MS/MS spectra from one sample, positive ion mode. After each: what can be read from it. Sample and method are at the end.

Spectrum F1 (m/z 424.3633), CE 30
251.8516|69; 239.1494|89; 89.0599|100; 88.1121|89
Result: Best ion formula, uncertain: C22H50NO6+. Confidence 0.72. The spectrum may be mixed. Eluted at 3.1 min.

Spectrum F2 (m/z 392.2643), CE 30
296.7079|51; 168.1924|63; 149.0231|69 [C8H5O3+]; 121.8795|54; 115.0755|59 [C6H11O2+]; 113.0593|85 [C6H9O2+]; 101.0593|100 [C5H9O2+]; 99.0445|76 [C5H7O2+]; 97.0646|96 [C6H9O+]; 88.1119|82 [C5H14N+]; 73.9537|51; 50.9738|49
Result: Best ion formula, uncertain: C19H38NO7+. Confidence 0.51. The spectrum may be mixed. Eluted at 3.1 min.

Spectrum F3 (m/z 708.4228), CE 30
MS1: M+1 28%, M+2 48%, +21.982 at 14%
708.4274|2 [C38H63NO9P+ (precursor)]; 184.0731|100 [C5H15NO4P+]; 86.0966|3
Result: A weak lead: PS O-32:7, C38H62NO9P, [M+H]+. Confidence 0.52. Eluted at 3.1 min.

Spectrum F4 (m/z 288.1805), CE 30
270.2782|26; 227.1991|22; 208.9944|21; 145.8819|20; 106.0857|100 [C4H12NO2+]; 88.0755|27 [C4H10NO+]; 72.8847|18
Result: The ion is C14H26NO5+. A better scan would help confirm this. Confidence 0.91. The spectrum may be mixed. Eluted at 3.1 min.

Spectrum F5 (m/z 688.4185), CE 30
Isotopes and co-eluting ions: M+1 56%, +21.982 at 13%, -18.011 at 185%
507.1753|3; 328.9133|3; 185.0759|6; 184.0731|100 [C5H15NO4P+]; 133.0859|5; 89.0597|5; 86.0965|4
Result: Likely formula C35H62NO10P ([M+H]+, ion C35H63NO10P+). Confidence 0.86. Eluted at 3.1 min.

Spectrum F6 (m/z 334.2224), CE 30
131.0709|31 [C6H11O3+]; 123.0806|27 [C8H11O+]; 115.0753|41 [C6H11O2+]; 113.0597|95 [C6H9O2+]; 111.0808|38 [C7H11O+]; 101.0597|37 [C5H9O2+]; 99.0442|37 [C5H7O2+]; 97.0647|100 [C6H9O+]
Result: Likely formula C16H28O6 ([M+NH4]+, ion C16H32NO6+). Confidence 0.77. The spectrum may be mixed. Eluted at 3.1 min.

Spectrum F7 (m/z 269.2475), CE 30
165.0910|79; 127.1129|73; 123.0808|94 [C8H11O+]; 121.1009|69 [C9H13+]; 109.1010|100 [C8H13+]
Result: Best ion formula, uncertain: C17H33O2+. Confidence 0.65. The spectrum may be mixed. Eluted at 3.1 min.

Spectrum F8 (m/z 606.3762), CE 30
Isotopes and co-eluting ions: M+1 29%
606.3730|6 [C30H57NO9P+ (precursor)]; 184.0731|100 [C5H15NO4P+]; 86.0962|3
Result: A weak lead: PC 22:2;O, C30H56NO9P, [M+H]+. Confidence 0.56. Eluted at 3.1 min.

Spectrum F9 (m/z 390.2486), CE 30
386.1113|46; 365.8579|42; 202.1078|94 [C9H16NO4+]; 184.1336|46 [C10H18NO2+]; 143.0936|78; 123.1170|100 [C9H15+]; 98.0142|44; 88.1119|89 [C5H14N+]; 65.9716|52
Result: Best ion formula, uncertain: C19H36NO7+. A better scan would help confirm this. Confidence 0.73. The spectrum may be mixed. Eluted at 3.1 min.

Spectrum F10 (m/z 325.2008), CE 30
169.0861|100 [C9H13O3+]; 156.8082|74; 123.0810|85 [C8H11O+]; 121.1018|93 [C9H13+]; 111.0443|77 [C6H7O2+]
Result: Best ion formula, uncertain: C18H29O5+. A better scan would help confirm this. Confidence 0.71. The spectrum may be mixed. Eluted at 3.1 min.

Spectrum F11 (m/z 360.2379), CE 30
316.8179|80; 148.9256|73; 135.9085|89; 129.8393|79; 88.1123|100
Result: The ion is C18H34NO6+. A better scan would help confirm this. Much of the strong signal is not assigned to this ion. The spectrum may be mixed. Eluted at 3.1 min.

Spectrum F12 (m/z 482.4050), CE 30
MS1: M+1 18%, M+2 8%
447.3850|12; 341.2956|71; 340.2945|22; 339.2890|21; 283.1754|40 [C12H27O7+]; 177.1116|25; 133.0856|100; 114.9230|11; 89.0596|99; 85.1009|30 [C6H13+]; 71.0855|36 [C5H11+]; 57.0699|31 [C4H9+]
Result: Tentatively CCCCCCCCCCCCCOCCOCCOCCOCCOCCOCCO or a related isomer (C25H52O7, [M+NH4]+). Class: Organooxygen compounds. Confidence 0.51. Eluted at 3.1 min.
Possible structures for C25H52O7 [M+NH4]+ (probability): 0.30 CCCCCCCCCCCCCOCCOCCOCCOCCOCCOCCO; 0.07 CCCCCCCCCCCC(C)OCCOCCOCCOCCOCCOCCO (in silico); 0.63 something else

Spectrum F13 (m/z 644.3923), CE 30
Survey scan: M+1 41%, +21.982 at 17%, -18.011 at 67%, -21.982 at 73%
644.3831|4; 461.3223|3; 283.7419|3; 225.0248|2; 200.0954|2; 184.0731|100 [C5H15NO4P+]; 175.0646|2; 133.0862|6; 89.0597|5; 88.1121|15 [C5H14N+]; 86.0969|3; 72.0808|2
Result: Best ion formula, uncertain: C33H59NO9P+. This ion alone may not settle the call. Confidence 0.57. Eluted at 3.1 min.

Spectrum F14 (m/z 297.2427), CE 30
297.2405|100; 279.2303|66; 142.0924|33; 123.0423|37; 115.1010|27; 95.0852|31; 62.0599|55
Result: Best ion formula, uncertain: C18H33O3+. The spectrum may be mixed. Eluted at 3.1 min.

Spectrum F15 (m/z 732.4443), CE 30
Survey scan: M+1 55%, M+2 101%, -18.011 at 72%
732.4478|4 [C37H67NO11P+ (precursor)]; 497.2112|3; 250.3136|2; 185.0755|2; 184.0731|100 [C5H15NO4P+]; 184.0521|5; 161.8243|2; 146.0341|2; 86.0962|3; 82.0097|3; 78.8811|2
Result: Best ion formula, uncertain: C37H67NO11P+. Confidence 0.65. Eluted at 3.1 min.

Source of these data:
Sample origin: Caenorhabditis elegans
MS platform: Thermo Orbitrap ID-X Tribrid
Material: whole worms (day 1 adults)
Method: positive mode lipidomics, C18
Medium: NGM plates with OP50, 51 mM NaCl
Time: day 1 adult
Genotype: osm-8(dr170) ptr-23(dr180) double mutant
Sample metadata: sample source: C.Elegans tissue
Title: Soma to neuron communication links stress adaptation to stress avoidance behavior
